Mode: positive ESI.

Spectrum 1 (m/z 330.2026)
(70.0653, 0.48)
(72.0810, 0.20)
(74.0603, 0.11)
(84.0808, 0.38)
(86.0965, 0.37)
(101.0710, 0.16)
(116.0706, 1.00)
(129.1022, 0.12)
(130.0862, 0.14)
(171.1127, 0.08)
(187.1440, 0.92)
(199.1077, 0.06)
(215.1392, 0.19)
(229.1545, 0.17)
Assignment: Likely formula C15H27N3O5 ([M+H]+, ion C15H28N3O5+). Likely class: Carboxylic acids and derivatives. Confidence 0.97. Retention time: 1.4 min.
Peaks: m/z 70.0653 C4H8N+; m/z 72.0810 C4H10N+; m/z 74.0603 C3H8NO+; m/z 84.0808 C5H10N+; m/z 86.0965 C5H12N+; m/z 101.0710 C4H9N2O+; m/z 116.0706 C5H10NO2+; m/z 129.1022 C6H13N2O+; m/z 130.0862 C6H12NO2+; m/z 171.1127 C8H15N2O2+ (loss of C7H13NO3); m/z 187.1440 C9H19N2O2+ (loss of C6H9NO3); m/z 199.1077 C9H15N2O3+ (loss of C6H13NO2); m/z 215.1392 C10H19N2O3+ (loss of C5H9NO2); m/z 229.1545 C11H21N2O3+ (loss of C4H7NO2)
Candidates for C15H27N3O5 [M+H]+, with the chance of each: 17% Thr-Ile-Pro, CCC(C)C(NC(=O)C(N)C(C)O)C(=O)N1CCCC1C(=O)O; 9% Thr-Leu-Pro, CC(C)CC(NC(=O)C(N)C(C)O)C(=O)N1CCCC1C(=O)O; 74% none of these

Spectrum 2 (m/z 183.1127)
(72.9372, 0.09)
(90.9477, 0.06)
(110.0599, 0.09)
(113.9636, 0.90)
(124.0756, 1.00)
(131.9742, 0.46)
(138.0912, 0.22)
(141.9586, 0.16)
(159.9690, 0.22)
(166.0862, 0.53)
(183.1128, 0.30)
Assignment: Tentative composition C9H15N2O2+. The call may need more than this one scan. Confidence 0.70. Retention time: 1.4 min.
Peaks: m/z 110.0599 C6H8NO+ (loss of C3H7NO); m/z 124.0756 C7H10NO+ (loss of C2H5NO); m/z 138.0912 C8H12NO+ (loss of CH3NO); m/z 166.0862 C9H12NO2+ (loss of NH3); m/z 183.1128 precursor

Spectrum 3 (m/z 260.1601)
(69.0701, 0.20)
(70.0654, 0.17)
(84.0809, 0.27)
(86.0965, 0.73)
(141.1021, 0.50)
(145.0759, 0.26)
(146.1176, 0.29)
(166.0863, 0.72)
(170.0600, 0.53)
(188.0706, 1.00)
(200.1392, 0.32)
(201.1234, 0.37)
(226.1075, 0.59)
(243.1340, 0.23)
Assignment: Tentative composition C11H22N3O4+. Confidence 0.50. Retention time: 1.5 min.
Peaks: m/z 69.0701 C5H9+ (loss of C6H13N3O4); m/z 70.0654 C4H8N+ (loss of C7H14N2O4); m/z 84.0809 C5H10N+ (loss of C6H12N2O4); m/z 86.0965 C5H12N+ (loss of C6H10N2O4); m/z 141.1021 C7H13N2O+ (loss of C4H9NO3); m/z 145.0759 C9H9N2+ (loss of C2H13NO4); m/z 146.1176 C7H16NO2+ (loss of C4H6N2O2); m/z 166.0863 C9H12NO2+ (loss of C2H10N2O2); m/z 200.1392 C9H18N3O2+ (loss of C2H4O2); m/z 201.1234 C9H17N2O3+ (loss of C2H5NO); m/z 243.1340 C11H19N2O4+ (loss of NH3)

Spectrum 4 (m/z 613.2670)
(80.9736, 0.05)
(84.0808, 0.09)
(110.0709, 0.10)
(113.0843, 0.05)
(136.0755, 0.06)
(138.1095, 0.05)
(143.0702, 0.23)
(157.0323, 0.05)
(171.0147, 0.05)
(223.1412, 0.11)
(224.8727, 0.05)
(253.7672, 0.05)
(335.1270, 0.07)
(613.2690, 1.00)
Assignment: Low-mass fragments fit 110.0709 C5H8N3+, 84.0808 C5H10N+. Commonly read as 110.0709 (histidine immonium), 84.0808 (lysine or pipecolate immonium), though other structures fit. Retention time: 1.3 min.

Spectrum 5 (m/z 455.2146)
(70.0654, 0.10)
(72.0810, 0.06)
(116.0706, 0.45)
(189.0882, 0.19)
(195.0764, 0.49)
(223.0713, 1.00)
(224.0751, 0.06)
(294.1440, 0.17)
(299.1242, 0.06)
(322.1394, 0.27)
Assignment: Low-mass fragments fit 116.0706 C5H10NO2+, 72.0810 C4H10N+, 70.0654 C4H8N+. Retention time: 1.4 min.

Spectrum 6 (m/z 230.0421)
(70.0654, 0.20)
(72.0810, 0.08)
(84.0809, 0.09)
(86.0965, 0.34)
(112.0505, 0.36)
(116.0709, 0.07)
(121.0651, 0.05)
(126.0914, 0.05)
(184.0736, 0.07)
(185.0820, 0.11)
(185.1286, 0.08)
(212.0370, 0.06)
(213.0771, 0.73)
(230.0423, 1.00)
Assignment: Composition C10H9NNaO4+; not identified further. Another ion of the same compound would help confirm this. Retention time: 1.5 min.

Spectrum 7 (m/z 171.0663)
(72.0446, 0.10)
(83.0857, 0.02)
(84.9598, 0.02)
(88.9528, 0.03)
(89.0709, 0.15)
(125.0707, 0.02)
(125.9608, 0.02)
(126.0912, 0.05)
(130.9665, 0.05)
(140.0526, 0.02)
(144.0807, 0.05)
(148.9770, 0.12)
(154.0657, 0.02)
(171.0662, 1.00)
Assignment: Tentative composition C8H11O4+. Retention time: 1.4 min.

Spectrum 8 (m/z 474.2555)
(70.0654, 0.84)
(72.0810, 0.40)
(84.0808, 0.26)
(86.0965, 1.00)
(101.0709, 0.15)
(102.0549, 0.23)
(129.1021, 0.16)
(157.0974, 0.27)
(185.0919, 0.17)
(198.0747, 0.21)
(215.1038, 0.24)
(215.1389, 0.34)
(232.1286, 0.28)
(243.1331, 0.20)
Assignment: Likely formula C20H35N5O8 ([M+H]+, ion C20H36N5O8+). This scan alone may not settle the call. Confidence 0.74. Retention time: 1.5 min.
Peaks: m/z 70.0654 C4H8N+; m/z 72.0810 C4H10N+; m/z 84.0808 C5H10N+; m/z 86.0965 C5H12N+; m/z 101.0709 C4H9N2O+; m/z 102.0549 C4H8NO2+; m/z 129.1021 C6H13N2O+; m/z 157.0974 C7H13N2O2+; m/z 185.0919 C8H13N2O3+; m/z 198.0747 C7H10N4O3+•; m/z 215.1038 C9H15N2O4+; m/z 215.1389 C10H19N2O3+; m/z 232.1286 C9H18N3O4+; m/z 243.1331 C11H19N2O4+

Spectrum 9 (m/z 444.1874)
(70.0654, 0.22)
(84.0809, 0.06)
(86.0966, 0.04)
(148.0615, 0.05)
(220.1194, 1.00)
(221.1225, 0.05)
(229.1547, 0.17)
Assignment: Low-mass fragments fit 84.0809 C5H10N+, 70.0654 C4H8N+. Commonly read as 70.0654 (proline immonium), though other structures fit. Retention time: 1.5 min.

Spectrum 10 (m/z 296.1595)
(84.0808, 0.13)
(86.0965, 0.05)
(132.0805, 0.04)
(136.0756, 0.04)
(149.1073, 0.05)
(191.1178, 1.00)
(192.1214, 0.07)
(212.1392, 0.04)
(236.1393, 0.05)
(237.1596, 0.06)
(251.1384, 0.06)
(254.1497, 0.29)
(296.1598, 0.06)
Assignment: Tentative composition C14H22N3O4+. Confidence 0.66. Retention time: 1.4 min.
Peaks: m/z 84.0808 C5H10N+; m/z 86.0965 C5H12N+; m/z 132.0805 C9H10N+ (loss of C5H12N2O4); m/z 136.0756 C8H10NO+ (loss of C6H12N2O3); m/z 149.1073 C9H13N2+ (loss of C5H9NO4); m/z 191.1178 C11H15N2O+ (loss of C3H7NO3); m/z 212.1392 C10H18N3O2+ (loss of C4H4O2); m/z 236.1393 C12H18N3O2+ (loss of C2H4O2); m/z 237.1596 C13H21N2O2+ (loss of CHNO2); m/z 251.1384 C13H19N2O3+ (loss of CH3NO); m/z 254.1497 C12H20N3O3+ (loss of C2H2O); m/z 296.1598 precursor
Candidates for C14H18N2O4 [M+NH4]+, with the chance of each: 15% 2-(2-acetamidopropanoylamino)-3-phenylpropanoic acid, CC(=O)NC(C)C(=O)NC(Cc1ccccc1)C(=O)O; 85% none of these

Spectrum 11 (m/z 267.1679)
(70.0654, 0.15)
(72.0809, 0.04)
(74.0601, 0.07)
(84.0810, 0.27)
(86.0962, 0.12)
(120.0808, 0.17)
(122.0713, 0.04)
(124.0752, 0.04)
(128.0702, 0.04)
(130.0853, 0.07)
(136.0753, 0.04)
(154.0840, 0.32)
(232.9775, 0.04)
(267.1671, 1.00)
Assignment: [M+Na]+ of C12H24N2O3; a weak lead is Leucylleucine, CC(C)CC(N)C(=O)NC(CC(C)C)C(=O)O or something close to it. Likely class: Carboxylic acids and derivatives. Confidence 0.56. Retention time: 1.4 min.
Peaks: m/z 70.0654 C4H8N+ (loss of C8H16NNaO3); m/z 72.0809 C4H10N+ (loss of C8H14NNaO3); m/z 74.0601 C3H8NO+ (loss of C9H16NNaO2); m/z 84.0810 C5H10N+ (loss of C7H14NNaO3); m/z 86.0962 C5H12N+ (loss of C7H12NNaO3); m/z 120.0808 C8H10N+ (loss of C4H14NNaO3); m/z 124.0752 C7H10NO+ (loss of C5H14NNaO2); m/z 128.0702 C6H10NO2+ (loss of C6H14NNaO); m/z 130.0853 C6H12NO2+ (loss of C6H12NNaO); m/z 136.0753 C8H10NO+ (loss of C4H14NNaO2); m/z 154.0840 C6H13NNaO2+ (loss of C6H11NO); m/z 267.1671 precursor
Candidates for C12H24N2O3 [M+Na]+, with the chance of each: 6% Isoleucylisoleucine, CCC(C)C(N)C(=O)NC(C(=O)O)C(C)CC; 4% H-Ile-Leu-OH, CCC(C)C(N)C(=O)NC(CC(C)C)C(=O)O; 4% Leucylleucine, CC(C)CC(N)C(=O)NC(CC(C)C)C(=O)O; 86% none of these

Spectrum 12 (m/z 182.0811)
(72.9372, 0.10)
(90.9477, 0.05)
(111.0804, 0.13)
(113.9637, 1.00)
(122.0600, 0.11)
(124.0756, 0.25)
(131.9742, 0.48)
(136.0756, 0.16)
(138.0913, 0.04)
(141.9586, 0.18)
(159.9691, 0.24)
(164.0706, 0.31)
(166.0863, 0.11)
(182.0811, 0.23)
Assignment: Tentative composition C9H12NO3+. Much of the strong signal is not assigned to this ion. Retention time: 1.5 min.

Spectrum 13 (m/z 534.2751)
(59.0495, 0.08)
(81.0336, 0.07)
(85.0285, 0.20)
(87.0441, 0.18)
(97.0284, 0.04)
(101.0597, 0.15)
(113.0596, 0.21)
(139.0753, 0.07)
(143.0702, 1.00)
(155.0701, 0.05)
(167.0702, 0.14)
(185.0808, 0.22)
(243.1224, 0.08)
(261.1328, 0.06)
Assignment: Tentative composition C21H44NO14+. Confidence 0.66. Retention time: 1.4 min.
Peaks: m/z 59.0495 C3H7O+; m/z 81.0336 C5H5O+; m/z 85.0285 C4H5O2+; m/z 87.0441 C4H7O2+; m/z 97.0284 C5H5O2+; m/z 101.0597 C5H9O2+; m/z 113.0596 C6H9O2+; m/z 139.0753 C8H11O2+; m/z 143.0702 C7H11O3+; m/z 155.0701 C8H11O3+; m/z 167.0702 C9H11O3+; m/z 185.0808 C9H13O4+; m/z 243.1224 C12H19O5+; m/z 261.1328 C12H21O6+

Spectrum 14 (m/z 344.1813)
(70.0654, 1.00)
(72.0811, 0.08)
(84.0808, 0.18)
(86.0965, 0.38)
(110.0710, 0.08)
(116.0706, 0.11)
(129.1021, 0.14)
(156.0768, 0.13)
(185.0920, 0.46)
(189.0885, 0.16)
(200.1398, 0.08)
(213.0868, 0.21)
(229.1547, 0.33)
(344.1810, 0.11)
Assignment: [M+H]+ of C15H25N3O6; a weak lead is Asp-Pro-Ile, CCC(C)C(NC(=O)C1CCCN1C(=O)C(N)CC(=O)O)C(=O)O or something close to it. Confidence 0.52. Retention time: 1.3 min.
Peaks: m/z 70.0654 C4H8N+; m/z 72.0811 C4H10N+; m/z 84.0808 C5H10N+; m/z 86.0965 C5H12N+; m/z 110.0710 C5H8N3+; m/z 116.0706 C5H10NO2+; m/z 129.1021 C6H13N2O+; m/z 156.0768 C6H10N3O2+ (loss of C9H16O4); m/z 185.0920 C8H13N2O3+ (loss of C7H13NO3); m/z 189.0885 C10H11N3O+•; m/z 200.1398 C9H18N3O2+ (loss of C6H8O4); m/z 213.0868 C9H13N2O4+ (loss of C6H13NO2); m/z 229.1547 C11H21N2O3+ (loss of C4H5NO3); m/z 344.1810 precursor
Candidates for C15H25N3O6 [M+H]+, with the chance of each: 24% Asp-Pro-Ile, CCC(C)C(NC(=O)C1CCCN1C(=O)C(N)CC(=O)O)C(=O)O; 16% Asp-Pro-Leu, CC(C)CC(NC(=O)C1CCCN1C(=O)C(N)CC(=O)O)C(=O)O; 60% none of these

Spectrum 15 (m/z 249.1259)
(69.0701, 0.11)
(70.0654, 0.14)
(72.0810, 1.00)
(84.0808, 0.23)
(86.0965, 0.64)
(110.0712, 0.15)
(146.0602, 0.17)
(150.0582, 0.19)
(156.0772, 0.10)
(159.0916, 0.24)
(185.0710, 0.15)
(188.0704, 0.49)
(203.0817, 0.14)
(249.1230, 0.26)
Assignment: Likely formula C10H20N2O3S ([M+H]+, ion C10H21N2O3S+). Likely class: Carboxylic acids and derivatives. Confidence 0.97. Retention time: 1.5 min.
Peaks: m/z 69.0701 C5H9+ (loss of C5H12N2O3S); m/z 70.0654 C4H8N+ (loss of C6H13NO3S); m/z 72.0810 C4H10N+ (loss of C6H11NO3S); m/z 84.0808 C5H10N+ (loss of C5H11NO3S); m/z 86.0965 C5H12N+ (loss of C5H9NO3S); m/z 150.0582 C5H12NO2S+ (loss of C5H9NO); m/z 159.0916 C10H11N2+ (loss of H10O3S)
Candidates for C10H20N2O3S [M+H]+, with the chance of each: 30% CSCCC(NC(=O)C(N)C(C)C)C(=O)O; 70% none of these

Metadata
Source: Homo sapiens
MS platform: Q Exactive
Sample: material: stool; method: C18 RP UHPLC positive, Q Exactive; treatment: stored dry (no buffer)
Title: Neurogerm Core buffer-stored samples.
